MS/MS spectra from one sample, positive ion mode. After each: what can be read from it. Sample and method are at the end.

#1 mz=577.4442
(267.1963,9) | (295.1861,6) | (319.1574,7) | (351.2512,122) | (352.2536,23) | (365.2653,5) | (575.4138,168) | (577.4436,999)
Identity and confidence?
Ion formula probably C33H62NaO6+. A better scan would help confirm this. tR 468 s.

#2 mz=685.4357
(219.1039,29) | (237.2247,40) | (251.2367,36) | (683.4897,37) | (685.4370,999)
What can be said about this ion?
Ion formula C42H63NaO4P+; adduct and structure open. This ion alone may not settle the call. tR 468 s.

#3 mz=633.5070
(245.2280,10) | (263.2390,16) | (295.1849,46) | (296.1921,10) | (309.2037,191) <C16H30NaO4+> | (310.2059,32) | (323.2198,22) | (345.2790,13) | (352.3571,18) | (365.2670,292) | (366.2719,52) | (379.2833,263) <C23H39O4+> | (380.2861,43) | (529.4265,50) | (530.4318,27) | (531.4355,9) | (631.4910,393) | (633.5060,999) <C37H70NaO6+ precursor>
Best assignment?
Ion formula probably C37H70NaO6+. Confidence 0.58. tR 465 s.

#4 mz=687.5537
(251.1274,57) <C14H19O4+> | (303.2305,39) <C20H31O2+> | (304.2345,19) | (305.2452,28) <C18H34NaO2+> | (379.2849,34) <C23H39O4+> | (405.2978,140) | (406.3044,31) | (407.3140,190) | (408.3184,34) | (477.3905,95) <C28H54NaO4+> | (577.4444,56) | (585.4838,169) | (586.4863,76) | (586.5419,18) | (587.5131,17) | (588.5074,15) | (685.4294,61) | (687.5521,999) <C41H76NaO6+ precursor>
What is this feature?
Ion formula probably C41H76NaO6+. A better scan would help confirm this. Confidence 0.71. tR 477 s.

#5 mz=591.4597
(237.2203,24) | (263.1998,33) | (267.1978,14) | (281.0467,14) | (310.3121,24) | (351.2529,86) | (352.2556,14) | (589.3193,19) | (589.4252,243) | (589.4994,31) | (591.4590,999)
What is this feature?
Ion formula probably C34H64NaO6+. A better scan would help confirm this. tR 480 s.

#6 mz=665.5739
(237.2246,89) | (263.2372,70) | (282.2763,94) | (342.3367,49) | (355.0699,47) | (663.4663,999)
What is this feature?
Ion formula probably C41H77O6+. This ion alone may not settle the call. Much of the strong signal is not assigned to this ion. tR 479 s.

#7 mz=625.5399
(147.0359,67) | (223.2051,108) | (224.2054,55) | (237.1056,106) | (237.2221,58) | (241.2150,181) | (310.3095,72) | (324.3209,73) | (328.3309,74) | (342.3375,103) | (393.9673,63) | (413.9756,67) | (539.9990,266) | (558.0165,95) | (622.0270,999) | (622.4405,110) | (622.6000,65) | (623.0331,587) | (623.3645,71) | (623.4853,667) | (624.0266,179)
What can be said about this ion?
Ion formula probably C38H73O6+. A better scan would help confirm this. Much of the strong signal is not assigned to this ion. tR 458 s.

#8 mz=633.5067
(295.1884,123) <C15H28NaO4+> | (296.1909,28) | (309.2046,293) <C18H29O4+> | (310.2084,49) | (347.2951,6) | (407.3135,27) | (408.3152,12) | (531.4382,262) | (532.4417,71) | (533.4474,14) | (633.5062,999) <C37H70NaO6+ precursor>
Identity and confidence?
Ion formula probably C37H70NaO6+. tR 485 s.

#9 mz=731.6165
(253.1471,12) | (305.2450,13) <C18H34NaO2+> | (347.2966,39) | (379.2875,12) | (393.3034,13) | (407.3143,279) | (408.3169,52) | (521.3837,12) | (613.5261,22) | (627.5318,33) | (628.5356,24) | (629.5474,118) | (630.5506,61) | (686.4282,12) | (687.4421,71) | (688.4619,17) | (729.5964,163) | (731.6160,999) <C44H84NaO6+ precursor>
Annotation?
Ion formula probably C44H84NaO6+. A better scan would help confirm this. Confidence 0.78. tR 467 s.

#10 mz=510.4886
(184.1692,22) | (408.4203,518) <C27H54NO+ (loss of C5H10O2)> | (409.4250,159) | (410.4296,25) | (426.4312,999) <C27H56NO2+ (loss of C5H8O)> | (427.4342,362) | (428.4393,35)
Identity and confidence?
Ion formula probably C32H64NO3+. Confidence 0.83. tR 468 s.

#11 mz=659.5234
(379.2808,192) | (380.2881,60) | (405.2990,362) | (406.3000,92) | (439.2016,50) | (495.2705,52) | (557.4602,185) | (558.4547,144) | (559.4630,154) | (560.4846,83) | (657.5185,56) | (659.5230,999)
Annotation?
Ion formula probably C39H72NaO6+. tR 470 s.

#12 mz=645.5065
(221.1548,12) | (309.2040,115) | (310.2088,22) | (323.2198,416) | (324.2245,63) | (325.2285,17) | (345.2775,51) <C23H37O2+> | (350.3399,9) | (359.2963,9) | (379.2832,293) <C23H39O4+> | (380.2824,55) | (393.2946,28) | (405.2987,20) | (406.2948,9) | (543.4382,143) | (544.4431,49) | (545.4385,13) | (603.4649,11) | (645.5063,999) <C38H70NaO6+ precursor>
What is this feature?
Ion formula probably C38H70NaO6+. A better scan would help confirm this. Confidence 0.78. tR 480 s.

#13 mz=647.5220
(280.2692,20) | (310.3163,18) | (323.2173,181) <C17H32NaO4+> | (324.2249,32) | (337.2386,162) | (338.2375,52) | (350.3418,28) | (379.2814,548) <C21H40NaO4+> | (380.2883,110) | (381.2941,21) | (383.2980,17) | (543.4393,28) | (645.5078,480) | (647.5229,999) <C38H72NaO6+ precursor>
What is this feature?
Ion formula probably C38H72NaO6+. Confidence 0.58. tR 483 s.

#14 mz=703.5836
(251.2370,32) <C17H31O+> | (267.1584,21) <C15H23O4+> | (377.2653,29) <C21H38NaO4+> | (379.2834,23) <C23H39O4+> | (393.3039,23) | (407.3160,74) <C25H43O4+> | (408.3101,28) | (447.3517,17) | (493.3457,39) | (507.3657,19) <C28H52NaO6+ (loss of C14H28)> | (587.4995,122) <C36H68NaO4+ (loss of C6H12O2)> | (588.5046,65) | (603.4610,50) <C35H64NaO6+ (loss of C7H16)> | (604.4582,17) | (633.5067,21) <C37H70NaO6+ (loss of C5H10)> | (703.5833,999) <C42H80NaO6+ precursor>
What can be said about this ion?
Ion formula probably C42H80NaO6+. A better scan would help confirm this. Confidence 0.69. tR 478 s.

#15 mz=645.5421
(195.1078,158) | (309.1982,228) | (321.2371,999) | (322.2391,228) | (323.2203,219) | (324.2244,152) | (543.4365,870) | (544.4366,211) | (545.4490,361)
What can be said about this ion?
Formula candidates: C36H73N2O7+, score 0.26. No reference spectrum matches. tR 476 s.

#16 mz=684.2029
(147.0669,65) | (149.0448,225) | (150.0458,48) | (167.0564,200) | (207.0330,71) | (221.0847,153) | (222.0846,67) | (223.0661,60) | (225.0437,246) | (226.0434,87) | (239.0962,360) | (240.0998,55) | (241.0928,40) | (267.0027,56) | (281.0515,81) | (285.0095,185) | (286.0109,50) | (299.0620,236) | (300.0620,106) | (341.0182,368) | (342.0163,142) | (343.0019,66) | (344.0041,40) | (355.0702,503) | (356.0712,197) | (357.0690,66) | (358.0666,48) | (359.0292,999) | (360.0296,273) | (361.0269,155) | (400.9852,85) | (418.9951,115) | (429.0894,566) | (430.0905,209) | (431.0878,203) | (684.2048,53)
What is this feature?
Reads as siloxane background ion. A better scan would help confirm this. Confidence 0.93. tR 486 s.

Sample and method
MS platform: maXis
Study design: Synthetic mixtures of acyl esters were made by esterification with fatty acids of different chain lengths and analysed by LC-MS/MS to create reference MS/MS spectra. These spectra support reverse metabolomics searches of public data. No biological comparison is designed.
Run type: standard
Material: synthetic acyl ester mixture with fatty acid C5:0
Method: LC-MS/MS, maXis Q-ToF, positive mode
Study: Synthetic mixtures of acyl esters
Keywords: acyl esters, lipid
Accession: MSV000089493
